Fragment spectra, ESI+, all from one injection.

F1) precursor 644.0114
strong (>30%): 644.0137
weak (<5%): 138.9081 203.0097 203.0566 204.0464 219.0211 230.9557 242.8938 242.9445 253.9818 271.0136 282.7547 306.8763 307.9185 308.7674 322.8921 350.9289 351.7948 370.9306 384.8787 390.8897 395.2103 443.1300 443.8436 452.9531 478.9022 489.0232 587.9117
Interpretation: Reads as inorganic or metal-containing ion. RT 0.3 min.

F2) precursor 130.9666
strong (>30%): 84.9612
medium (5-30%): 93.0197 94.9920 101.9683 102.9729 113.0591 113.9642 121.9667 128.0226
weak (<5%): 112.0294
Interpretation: Reads as inorganic or metal-containing ion. This scan alone may not settle the call. RT 0.4 min.

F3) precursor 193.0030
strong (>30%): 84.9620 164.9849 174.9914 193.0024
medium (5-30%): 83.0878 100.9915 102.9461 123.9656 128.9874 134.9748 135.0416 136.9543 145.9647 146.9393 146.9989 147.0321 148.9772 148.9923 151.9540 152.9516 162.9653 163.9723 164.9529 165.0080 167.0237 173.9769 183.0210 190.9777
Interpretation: Reads as inorganic or metal-containing ion. RT 0.4 min.

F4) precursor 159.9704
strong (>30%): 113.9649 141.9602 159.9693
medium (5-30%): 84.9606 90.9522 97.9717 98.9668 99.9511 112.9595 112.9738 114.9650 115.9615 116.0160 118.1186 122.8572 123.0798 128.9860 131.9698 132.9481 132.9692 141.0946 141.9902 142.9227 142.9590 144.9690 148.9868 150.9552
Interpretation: Best ion formula, uncertain: C4H2NO4S+. RT 0.4 min.

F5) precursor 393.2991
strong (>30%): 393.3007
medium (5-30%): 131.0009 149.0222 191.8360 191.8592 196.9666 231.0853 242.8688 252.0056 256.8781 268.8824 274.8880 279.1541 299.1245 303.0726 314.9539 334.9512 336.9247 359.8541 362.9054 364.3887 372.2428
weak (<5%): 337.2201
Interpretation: Best ion formula, uncertain: C22H42NaO4+. This ion alone may not settle the call. Much of the strong signal is not assigned to this ion. RT 0.4 min.

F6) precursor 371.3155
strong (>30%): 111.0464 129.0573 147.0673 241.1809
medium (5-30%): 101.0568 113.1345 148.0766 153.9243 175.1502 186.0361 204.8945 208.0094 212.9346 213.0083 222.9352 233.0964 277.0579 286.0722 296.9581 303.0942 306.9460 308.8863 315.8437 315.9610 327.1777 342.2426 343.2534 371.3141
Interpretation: Best ion formula, uncertain: C22H43O4+. Much of the strong signal is not assigned to this ion. RT 0.4 min.

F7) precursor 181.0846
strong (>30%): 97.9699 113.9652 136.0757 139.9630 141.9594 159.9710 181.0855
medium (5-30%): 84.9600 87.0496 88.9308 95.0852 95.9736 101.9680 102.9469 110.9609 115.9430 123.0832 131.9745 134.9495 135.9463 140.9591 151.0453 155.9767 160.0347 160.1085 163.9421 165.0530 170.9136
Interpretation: Mass differences fit C3H2O3 to 95.0852. Formula: undetermined. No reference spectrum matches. RT 0.4 min.

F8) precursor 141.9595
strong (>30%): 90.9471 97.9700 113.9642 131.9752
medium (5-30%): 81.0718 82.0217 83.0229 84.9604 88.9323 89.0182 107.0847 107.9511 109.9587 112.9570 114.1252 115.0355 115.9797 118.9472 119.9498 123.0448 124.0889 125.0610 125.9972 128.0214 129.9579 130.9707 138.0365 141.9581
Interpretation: Reads as inorganic or metal-containing ion. RT 0.4 min.

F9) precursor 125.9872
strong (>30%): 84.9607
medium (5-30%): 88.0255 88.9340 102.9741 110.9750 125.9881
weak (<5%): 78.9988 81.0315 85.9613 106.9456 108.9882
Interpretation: Reads as inorganic or metal-containing ion. RT 0.4 min.

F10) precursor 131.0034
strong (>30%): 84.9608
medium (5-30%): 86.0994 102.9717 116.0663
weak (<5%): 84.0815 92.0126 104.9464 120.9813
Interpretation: Reads as inorganic or metal-containing ion. RT 0.4 min.

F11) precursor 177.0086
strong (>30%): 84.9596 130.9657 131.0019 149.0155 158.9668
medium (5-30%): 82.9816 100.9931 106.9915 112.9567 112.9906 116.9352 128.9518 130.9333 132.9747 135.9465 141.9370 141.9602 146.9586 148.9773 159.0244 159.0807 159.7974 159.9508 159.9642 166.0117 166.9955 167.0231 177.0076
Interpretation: Reads as iron adduct ion (FeC4H11NO3+). RT 0.5 min.

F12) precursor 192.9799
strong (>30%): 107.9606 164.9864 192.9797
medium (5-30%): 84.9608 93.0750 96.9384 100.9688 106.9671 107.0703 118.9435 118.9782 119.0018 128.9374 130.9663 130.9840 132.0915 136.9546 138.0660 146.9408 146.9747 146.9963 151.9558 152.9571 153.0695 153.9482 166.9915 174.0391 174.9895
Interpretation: Mass differences fit CO to 164.9864, CH2O2 to 146.9747. Formula: undetermined. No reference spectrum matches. RT 0.5 min.

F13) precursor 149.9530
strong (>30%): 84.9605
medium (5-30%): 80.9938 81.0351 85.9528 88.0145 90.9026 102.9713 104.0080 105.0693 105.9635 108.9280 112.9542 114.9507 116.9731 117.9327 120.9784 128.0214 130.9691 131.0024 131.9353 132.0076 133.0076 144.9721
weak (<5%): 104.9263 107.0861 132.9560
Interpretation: Reads as inorganic or metal-containing ion. RT 0.5 min.

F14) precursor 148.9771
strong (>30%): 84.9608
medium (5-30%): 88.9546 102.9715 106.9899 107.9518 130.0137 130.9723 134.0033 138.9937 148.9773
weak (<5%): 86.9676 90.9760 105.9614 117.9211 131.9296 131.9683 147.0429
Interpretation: Reads as inorganic or metal-containing ion. RT 0.6 min.

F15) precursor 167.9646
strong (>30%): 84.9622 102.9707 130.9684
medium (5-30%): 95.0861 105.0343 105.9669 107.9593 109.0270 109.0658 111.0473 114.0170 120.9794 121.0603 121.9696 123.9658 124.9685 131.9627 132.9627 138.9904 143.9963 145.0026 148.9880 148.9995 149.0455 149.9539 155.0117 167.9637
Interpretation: Reads as inorganic or metal-containing ion. This scan alone may not settle the call. RT 0.6 min.

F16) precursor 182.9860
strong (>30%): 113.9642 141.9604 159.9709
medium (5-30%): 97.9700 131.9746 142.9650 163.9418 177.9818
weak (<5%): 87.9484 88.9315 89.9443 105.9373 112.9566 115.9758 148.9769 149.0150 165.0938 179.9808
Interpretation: Reads as inorganic or metal-containing ion. RT 0.7 min.

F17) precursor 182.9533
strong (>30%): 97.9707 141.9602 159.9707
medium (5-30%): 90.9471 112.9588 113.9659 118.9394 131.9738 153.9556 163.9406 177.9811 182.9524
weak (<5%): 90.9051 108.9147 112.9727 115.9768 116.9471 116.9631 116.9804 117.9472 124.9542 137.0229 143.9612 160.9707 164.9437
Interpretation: Reads as inorganic or metal-containing ion. RT 0.7 min.

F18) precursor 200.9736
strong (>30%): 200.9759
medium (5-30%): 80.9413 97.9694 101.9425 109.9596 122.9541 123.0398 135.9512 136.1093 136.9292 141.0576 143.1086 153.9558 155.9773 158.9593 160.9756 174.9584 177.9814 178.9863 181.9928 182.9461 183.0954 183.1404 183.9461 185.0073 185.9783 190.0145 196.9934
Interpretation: Reads as inorganic or metal-containing ion. RT 0.8 min.

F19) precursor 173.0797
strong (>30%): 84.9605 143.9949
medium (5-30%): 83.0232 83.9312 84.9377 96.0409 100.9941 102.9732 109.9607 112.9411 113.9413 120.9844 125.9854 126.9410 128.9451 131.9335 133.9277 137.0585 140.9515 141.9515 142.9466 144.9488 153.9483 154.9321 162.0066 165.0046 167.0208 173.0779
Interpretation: Reads as inorganic or metal-containing ion. This scan alone may not settle the call. RT 0.8 min.

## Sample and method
Organism: Mus musculus
MS platform: maXis 4G
Preparation in this study: Plasma extracted with 100% methanol, lyophilized, resuspended in 50:50 methanol:water; undiluted and 10x dilution injected; LC-MS/MS on maXis 4G qTOF.
Setting: specific-pathogen-free
Extract: methanol
Material: portal vein blood plasma
Dose: 10x dilution
Study: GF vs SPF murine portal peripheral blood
